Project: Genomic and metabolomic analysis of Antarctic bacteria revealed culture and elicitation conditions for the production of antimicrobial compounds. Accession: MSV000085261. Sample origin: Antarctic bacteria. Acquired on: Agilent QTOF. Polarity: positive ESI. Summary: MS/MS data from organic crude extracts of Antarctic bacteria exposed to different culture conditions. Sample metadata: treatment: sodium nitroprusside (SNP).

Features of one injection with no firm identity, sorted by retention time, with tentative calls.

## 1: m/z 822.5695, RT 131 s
(822.580 | 100) precursor,(806.551 | 10) C38H80NO16+ (CH4 lost),(805.548 | 13) C39H81O16+ (NH3 lost),(551.167 | 2),(479.348 | 2),
(441.268 | 2) C20H41O10+,(353.214 | 3) C16H33O8+,(265.157 | 7) C19H21O+,(259.222 | 5),(221.137 | 5) C10H21O5+,
(215.197 | 6),(177.109 | 16),(161.114 | 2),(133.084 | 19) C6H13O3+,(127.147 | 5) C9H19+,
(117.091 | 2) C6H13O2+,(91.074 | 2) C4H11O2+,(89.059 | 26) C4H9O2+,(87.047 | 3),(85.100 | 5) C6H13+,
(73.062 | 2),(71.083 | 7)
Result: Ion formula probably C39H84NO16+. A better scan would help confirm this. Estimated probability 0.74.

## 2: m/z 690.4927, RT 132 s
(690.499 | 100) precursor,(674.471 | 15),(673.466 | 38) C33H69O13+ (NH3 lost),(548.338 | 7),(397.254 | 8),
(265.162 | 23) C12H25O6+,(263.151 | 6),(259.223 | 23),(217.210 | 6),(215.200 | 26) C13H27O2+,
(178.113 | 8),(177.111 | 44) C8H17O4+,(171.171 | 9),(133.086 | 55) C6H13O3+,(127.154 | 6),
(125.133 | 6) C9H17+,(117.091 | 9) C6H13O2+,(89.059 | 83) C4H9O2+,(85.101 | 11) C6H13+,(73.027 | 13) C3H5O2+,
(72.091 | 8),(71.083 | 26)
Result: Ion C33H72NO13+, likely [M+NH4]+ of C33H68O13; structure open. Estimated probability 0.75.
Ranked candidates for C33H68O13 [M+NH4]+: 0.52 CCCCCCCCCOCCOCCOCCOCCOCCOCCOCCOCCOCCOCCOCCOCCO; 0.48 none of these

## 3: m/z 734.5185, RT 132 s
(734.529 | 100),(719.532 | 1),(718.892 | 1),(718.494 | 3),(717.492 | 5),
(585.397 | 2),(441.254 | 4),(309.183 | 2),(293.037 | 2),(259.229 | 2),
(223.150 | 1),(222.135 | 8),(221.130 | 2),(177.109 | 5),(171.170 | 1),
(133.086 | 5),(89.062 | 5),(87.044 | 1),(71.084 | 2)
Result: Ion formula probably C35H76NO14+. A better scan would help confirm this.

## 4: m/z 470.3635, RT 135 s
(361.113 | 1),(335.207 | 2),(318.198 | 2),(302.071 | 2),(210.097 | 3),
(194.067 | 3),(136.074 | 7),(133.085 | 12) C6H13O3+,(132.049 | 3),(131.068 | 4),
(121.071 | 6),(90.064 | 5),(89.060 | 100) C4H9O2+,(87.041 | 9),(85.101 | 34) C6H13+,
(74.067 | 3),(73.062 | 10),(71.086 | 36) C5H11+,(69.071 | 8),(58.071 | 10),
(57.068 | 41) C4H9+
Result: Tentatively CCCCCCCCCOCCOCCOCCOCCOCCOCCOCCO or a related isomer (C23H48O8, [M+NH4]+). Estimated probability 0.52.
Ranked candidates for C23H48O8 [M+NH4]+: 0.41 CCCCCCCCCOCCOCCOCCOCCOCCOCCOCCO; 0.03 CCC(C)CCCCCOCCOCCOCCOCCOCCOCCOCCO (in silico); 0.03 CC(C)CCCCCCOCCOCCOCCOCCOCCOCCOCCO (in silico); 0.53 none of these

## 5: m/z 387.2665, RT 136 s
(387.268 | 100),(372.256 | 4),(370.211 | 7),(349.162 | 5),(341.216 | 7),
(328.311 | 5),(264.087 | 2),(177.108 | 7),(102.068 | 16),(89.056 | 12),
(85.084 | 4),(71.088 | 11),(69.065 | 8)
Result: Ion formula probably C19H40NaO6+. This ion alone may not settle the call.

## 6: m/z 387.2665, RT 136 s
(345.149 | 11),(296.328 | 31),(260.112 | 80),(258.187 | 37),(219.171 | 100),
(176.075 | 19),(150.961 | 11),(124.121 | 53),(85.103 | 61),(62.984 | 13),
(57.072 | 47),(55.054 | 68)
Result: Ion formula probably C19H40NaO6+. This ion alone may not settle the call. Some main peaks are unassigned, so the spectrum may be mixed.

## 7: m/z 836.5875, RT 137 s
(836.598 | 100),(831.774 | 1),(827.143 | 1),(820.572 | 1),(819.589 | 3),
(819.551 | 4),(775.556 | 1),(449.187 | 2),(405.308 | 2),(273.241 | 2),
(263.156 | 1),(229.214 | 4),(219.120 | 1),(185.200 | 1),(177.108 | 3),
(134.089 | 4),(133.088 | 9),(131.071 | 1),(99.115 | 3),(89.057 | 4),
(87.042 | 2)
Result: Ion formula probably C40H86NO16+. A better scan would help confirm this.

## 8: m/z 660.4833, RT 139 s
(619.634 | 1),(577.385 | 1),(512.175 | 2),(462.035 | 1),(177.111 | 7) C8H17O4+,
(175.092 | 1),(149.039 | 1),(141.167 | 2),(134.089 | 2),(133.086 | 24) C6H13O3+,
(117.091 | 2),(100.116 | 3),(99.116 | 2),(90.064 | 3),(89.060 | 100) C4H9O2+,
(87.043 | 8) C4H7O2+,(85.102 | 14) C6H13+,(83.085 | 4) C6H11+,(73.065 | 4),(71.085 | 25) C5H11+,
(69.033 | 1),(57.070 | 14) C4H9+
Result: Tentatively CCCCCCCCCCOCCOCCOCCOCCOCCOCCOCCOCCOCCOCCOCCO or a related isomer (C32H66O12, [M+NH4]+). Estimated probability 0.61.
Ranked candidates for C32H66O12 [M+NH4]+: 0.61 CCCCCCCCCCOCCOCCOCCOCCOCCOCCOCCOCCOCCOCCOCCO; 0.39 none of these

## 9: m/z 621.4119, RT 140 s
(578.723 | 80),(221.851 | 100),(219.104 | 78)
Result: Composition C30H62NaO11+; not identified further. This ion alone may not settle the call.

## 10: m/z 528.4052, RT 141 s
(528.411 | 100) precursor,(513.406 | 1),(512.385 | 8),(511.382 | 17) C26H55O9+ (NH3 lost),(495.252 | 1),
(423.319 | 1),(372.190 | 2),(371.219 | 2),(333.257 | 2),(309.191 | 1),
(273.241 | 9) C16H33O3+,(265.151 | 1),(229.225 | 2),(177.107 | 3),(133.084 | 7) C6H13O3+,
(131.068 | 1) C6H11O3+,(91.074 | 2) C4H11O2+,(89.060 | 13) C4H9O2+,(87.044 | 2) C4H7O2+,(85.101 | 2) C6H13+,
(73.064 | 2) C4H9O+,(71.084 | 3) C5H11+
Result: Ion C26H58NO9+, likely [M+NH4]+ of C26H54O9; structure open. Estimated probability 0.90.
Ranked candidates for C26H54O9 [M+NH4]+: 0.49 CCCCCCCCCCOCCOCCOCCOCCOCCOCCOCCOCCO; 0.05 CC(C)CCCCCCCOCCOCCOCCOCCOCCOCCOCCOCCO; 0.46 none of these

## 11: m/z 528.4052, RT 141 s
(416.438 | 4),(206.816 | 5),(177.105 | 5),(135.012 | 2),(133.084 | 10) C6H13O3+,
(117.092 | 6) C6H13O2+,(99.117 | 2),(92.066 | 2),(90.064 | 6),(89.060 | 100) C4H9O2+,
(87.046 | 6),(85.103 | 26) C6H13+,(83.086 | 3),(73.065 | 31) C4H9O+,(72.087 | 5),
(71.085 | 30) C5H11+,(58.071 | 5),(57.071 | 48) C4H9+
Result: Tentatively CCCCCCCCCCOCCOCCOCCOCCOCCOCCOCCOCCO or a related isomer (C26H54O9, [M+NH4]+). Estimated probability 0.69.
Ranked candidates for C26H54O9 [M+NH4]+: 0.69 CCCCCCCCCCOCCOCCOCCOCCOCCOCCOCCOCCO; 0.31 none of these

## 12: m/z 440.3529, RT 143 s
(440.357 | 46) precursor,(425.339 | 9),(424.942 | 1),(424.337 | 15),(424.280 | 3),
(423.483 | 1),(423.332 | 100) C22H47O7+ (NH3 lost),(283.172 | 10) C12H27O7+ (C10H23N lost),(273.237 | 7),(265.168 | 3),
(230.004 | 2),(229.219 | 3),(221.151 | 3),(195.119 | 2),(177.114 | 2),
(133.088 | 15),(89.060 | 19) C4H9O2+,(83.084 | 3),(59.077 | 3)
Result: Tentatively CCCCCCCCCCOCCOCCOCCOCCOCCOCCO or a related isomer (C22H46O7, [M+NH4]+). Class: Organooxygen compounds. Estimated probability 0.60.
Ranked candidates for C22H46O7 [M+NH4]+: 0.60 CCCCCCCCCCOCCOCCOCCOCCOCCOCCO; 0.05 CC(C)CCCCCCCOCCOCCOCCOCCOCCOCCO; 0.03 CCCCCC(CCC)COCCOCCOCCOCCOCCOCCO; 0.32 none of these

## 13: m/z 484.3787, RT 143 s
(468.357 | 32),(467.358 | 100) C24H51O8+ (NH3 lost),(327.210 | 28),(273.237 | 4),(177.111 | 20) C8H17O4+,
(133.083 | 31),(100.118 | 22),(89.060 | 48) C4H9O2+
Result: Ion C24H54NO8+, likely [M+NH4]+ of C24H50O8; structure open. A better scan would help confirm this. Estimated probability 0.70.
Ranked candidates for C24H50O8 [M+NH4]+: 0.27 CCCCCCCCCCOCCOCCOCCOCCOCCOCCOCCO; 0.73 none of these

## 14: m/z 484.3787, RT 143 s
(468.345 | 10),(468.269 | 4),(361.285 | 18),(328.199 | 18),(327.203 | 6) C14H31O8+ (C10H23N lost),
(311.192 | 8),(310.192 | 3),(309.182 | 5),(275.241 | 4),(273.245 | 36),
(229.234 | 3),(229.199 | 8),(221.136 | 7) C10H21O5+,(177.114 | 27),(133.086 | 100) C6H13O3+,
(131.071 | 3),(99.115 | 5) C7H15+,(89.058 | 47) C4H9O2+,(87.045 | 6) C4H7O2+,(85.101 | 21) C6H13+,
(73.065 | 7) C4H9O+,(57.070 | 16) C4H9+
Result: Ion formula probably C24H54NO8+. A better scan would help confirm this. Estimated probability 0.72.

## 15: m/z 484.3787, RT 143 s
(264.741 | 10),(133.095 | 6),(89.061 | 100) C4H9O2+,(85.101 | 31) C6H13+,(73.065 | 12) C4H9O+,
(57.070 | 33) C4H9+
Result: Ion C24H54NO8+, likely [M+NH4]+ of C24H50O8; structure open. A better scan would help confirm this. Estimated probability 0.81.
Ranked candidates for C24H50O8 [M+NH4]+: 0.39 CCCCCCCCCCOCCOCCOCCOCCOCCOCCOCCO; 0.61 none of these

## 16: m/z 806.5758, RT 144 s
(806.585 | 100) precursor,(789.552 | 5) C39H81O15+ (NH3 lost),(754.422 | 1),(746.534 | 1),(591.361 | 2) C26H55O14+,
(528.389 | 1),(436.120 | 1),(287.254 | 3),(265.171 | 1),(243.226 | 1),
(221.140 | 1),(199.199 | 1),(177.105 | 2),(161.114 | 1),(159.097 | 1),
(133.083 | 3),(89.059 | 9) C4H9O2+,(87.041 | 1),(74.070 | 1),(73.064 | 1) C4H9O+,
(57.068 | 1) C4H9+
Result: Ion C39H84NO15+, likely [M+NH4]+ of C39H80O15; structure open. A better scan would help confirm this. Estimated probability 0.73.
Ranked candidates for C39H80O15 [M+NH4]+: 0.25 CCCCCCCCCCCOCCOCCOCCOCCOCCOCCOCCOCCOCCOCCOCCOCCOCCOCCO; 0.75 none of these

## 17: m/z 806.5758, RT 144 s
(389.250 | 2),(349.773 | 3),(240.961 | 2),(199.216 | 3),(177.110 | 4) C8H17O4+,
(153.162 | 3),(135.097 | 2),(134.088 | 4),(133.087 | 31) C6H13O3+,(117.090 | 12) C6H13O2+,
(99.115 | 5),(97.103 | 3),(91.076 | 6) C4H11O2+,(90.065 | 7),(89.059 | 100) C4H9O2+,
(87.043 | 7) C4H7O2+,(85.100 | 14) C6H13+,(73.065 | 3),(73.026 | 4),(71.085 | 20) C5H11+,
(58.076 | 4),(57.070 | 33) C4H9+
Result: Tentatively CCCCCCCCCCCOCCOCCOCCOCCOCCOCCOCCOCCOCCOCCOCCOCCOCCOCCO or a related isomer (C39H80O15, [M+NH4]+). Estimated probability 0.51.
Ranked candidates for C39H80O15 [M+NH4]+: 0.38 CCCCCCCCCCCOCCOCCOCCOCCOCCOCCOCCOCCOCCOCCOCCOCCOCCOCCO; 0.62 none of these

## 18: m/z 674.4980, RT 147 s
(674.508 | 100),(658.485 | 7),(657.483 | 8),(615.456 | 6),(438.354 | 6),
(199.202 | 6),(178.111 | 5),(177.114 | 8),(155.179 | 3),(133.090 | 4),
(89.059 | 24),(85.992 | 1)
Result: Composition C33H72NO12+; not identified further. A better scan would help confirm this.

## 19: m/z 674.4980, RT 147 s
(452.151 | 7),(411.234 | 3),(248.130 | 12) C14H18NO3+,(177.106 | 10),(175.086 | 4),
(133.084 | 60) C6H13O3+,(117.090 | 8) C6H13O2+,(100.118 | 5),(99.114 | 6),(97.106 | 6),
(91.074 | 11) C4H11O2+,(90.061 | 12),(89.059 | 100) C4H9O2+,(87.043 | 25) C4H7O2+,(85.101 | 82) C6H13+,
(83.083 | 4),(73.060 | 10),(71.084 | 18) C5H11+,(67.053 | 10) C5H7+,(58.073 | 5),
(57.068 | 38) C4H9+,(55.051 | 5)
Result: Tentatively CCCCCCCCCCCOCCOCCOCCOCCOCCOCCOCCOCCOCCOCCOCCO or a related isomer (C33H68O12, [M+NH4]+). Class: Organooxygen compounds. Estimated probability 0.64.
Ranked candidates for C33H68O12 [M+NH4]+: 0.64 CCCCCCCCCCCOCCOCCOCCOCCOCCOCCOCCOCCOCCOCCOCCO; 0.36 none of these

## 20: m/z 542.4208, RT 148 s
(542.429 | 100) precursor,(527.397 | 2),(526.397 | 12) C26H56NO9+ (CH4 lost),(525.400 | 29) C27H57O9+ (NH3 lost),(371.224 | 5) C16H35O9+ (C11H25N lost),
(309.184 | 1),(287.254 | 1),(243.230 | 4) C15H31O2+,(222.140 | 1),(221.137 | 4) C10H21O5+,
(199.211 | 1),(177.109 | 6),(133.085 | 10) C6H13O3+,(131.068 | 1),(117.092 | 1),
(103.072 | 1),(99.115 | 1),(90.066 | 2),(89.060 | 10) C4H9O2+,(85.102 | 3) C6H13+,
(71.086 | 2) C5H11+,(57.069 | 2) C4H9+
Result: Ion formula probably C27H60NO9+. A better scan would help confirm this. Estimated probability 0.89.

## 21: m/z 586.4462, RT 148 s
(254.109 | 5),(177.114 | 2),(133.085 | 20) C6H13O3+,(118.093 | 6),(111.116 | 2),
(97.103 | 2),(91.070 | 2),(90.069 | 2),(89.099 | 2),(89.059 | 100) C4H9O2+,
(87.044 | 12) C4H7O2+,(86.105 | 3),(85.102 | 41) C6H13+,(83.084 | 5) C6H11+,(73.064 | 11) C4H9O+,
(72.088 | 15),(71.087 | 34),(57.069 | 11) C4H9+
Result: Tentatively CCCCCCCCCCCOCCOCCOCCOCCOCCOCCOCCOCCOCCO or a related isomer (C29H60O10, [M+NH4]+). Estimated probability 0.51.
Ranked candidates for C29H60O10 [M+NH4]+: 0.51 CCCCCCCCCCCOCCOCCOCCOCCOCCOCCOCCOCCOCCO; 0.49 none of these

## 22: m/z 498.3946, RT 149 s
(320.973 | 7),(243.741 | 6),(178.111 | 9),(177.109 | 10),(176.962 | 4),
(135.101 | 4) C6H15O3+,(133.083 | 23),(97.104 | 5),(90.064 | 2),(89.060 | 100) C4H9O2+,
(87.041 | 19),(86.100 | 5),(85.101 | 51) C6H13+,(83.092 | 5),(73.068 | 9),
(73.026 | 3),(71.086 | 47) C5H11+,(69.069 | 7) C5H9+,(58.073 | 15),(57.070 | 65) C4H9+,
(55.053 | 18) C4H7+
Result: Tentatively CCCCCCCCCCCOCCOCCOCCOCCOCCOCCOCCO or a related isomer (C25H52O8, [M+NH4]+). Class: Organooxygen compounds. Estimated probability 0.51.
Ranked candidates for C25H52O8 [M+NH4]+: 0.30 CCCCCCCCCCOCC(C)OCCOCCOCCOCCOCCOCCO; 0.12 CCCCCCCCCCCOCCOCCOCCOCCOCCOCCOCCO; 0.58 none of these
